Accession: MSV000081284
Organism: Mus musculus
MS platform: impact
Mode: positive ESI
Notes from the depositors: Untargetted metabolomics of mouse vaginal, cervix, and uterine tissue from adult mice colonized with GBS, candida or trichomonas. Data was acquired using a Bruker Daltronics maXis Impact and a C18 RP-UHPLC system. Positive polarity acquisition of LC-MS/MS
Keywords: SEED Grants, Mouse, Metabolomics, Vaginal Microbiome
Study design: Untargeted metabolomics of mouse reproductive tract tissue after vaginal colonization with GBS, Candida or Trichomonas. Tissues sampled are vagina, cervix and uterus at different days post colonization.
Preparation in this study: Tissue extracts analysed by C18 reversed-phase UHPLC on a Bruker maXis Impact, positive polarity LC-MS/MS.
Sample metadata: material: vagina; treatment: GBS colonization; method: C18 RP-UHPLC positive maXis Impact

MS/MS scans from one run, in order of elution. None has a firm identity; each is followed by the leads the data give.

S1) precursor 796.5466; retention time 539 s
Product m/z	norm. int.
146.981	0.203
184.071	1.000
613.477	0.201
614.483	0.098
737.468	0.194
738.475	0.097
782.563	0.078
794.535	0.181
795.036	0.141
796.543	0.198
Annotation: Ion formula probably C42H80NNaO9P+. Estimated probability 0.64.
Peaks: 796.543 = C42H80NNaO9P+ (precursor); 146.981 = C3HNO6+•

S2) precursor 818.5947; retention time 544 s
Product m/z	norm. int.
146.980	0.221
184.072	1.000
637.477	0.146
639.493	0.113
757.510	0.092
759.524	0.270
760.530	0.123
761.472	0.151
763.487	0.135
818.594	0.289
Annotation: Ion formula probably C44H85NO10P+. A better scan would help confirm this.

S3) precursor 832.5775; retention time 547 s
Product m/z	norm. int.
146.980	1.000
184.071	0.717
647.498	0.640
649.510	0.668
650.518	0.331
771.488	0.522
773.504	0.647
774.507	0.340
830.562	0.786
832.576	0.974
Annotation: Ion formula probably C46H82NNaO8P+. What was isolated is the M+2 isotope of that ion. Estimated probability 0.68.

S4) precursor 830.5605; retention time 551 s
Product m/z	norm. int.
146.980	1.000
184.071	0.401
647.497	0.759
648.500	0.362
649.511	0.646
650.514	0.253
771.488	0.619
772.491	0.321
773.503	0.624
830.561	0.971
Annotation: Neutral losses: C3H9N to 771.488.

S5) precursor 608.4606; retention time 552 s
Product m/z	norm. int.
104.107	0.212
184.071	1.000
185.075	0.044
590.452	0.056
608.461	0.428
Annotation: Ion formula probably C32H67NO7P+. A better scan would help confirm this.

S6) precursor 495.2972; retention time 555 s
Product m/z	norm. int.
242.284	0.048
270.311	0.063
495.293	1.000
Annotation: Ion formula probably C29H45NaO3P+. This ion alone may not settle the call.

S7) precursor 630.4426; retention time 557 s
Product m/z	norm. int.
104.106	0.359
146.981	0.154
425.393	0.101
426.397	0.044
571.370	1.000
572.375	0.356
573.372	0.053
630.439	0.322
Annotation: Ion formula probably C32H66NNaO7P+. This ion alone may not settle the call.

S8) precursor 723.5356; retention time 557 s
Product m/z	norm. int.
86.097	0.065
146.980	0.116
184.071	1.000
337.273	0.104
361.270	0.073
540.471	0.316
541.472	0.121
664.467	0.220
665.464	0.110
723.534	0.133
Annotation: Ion formula probably C39H77N2NaO6P+. A better scan would help confirm this.
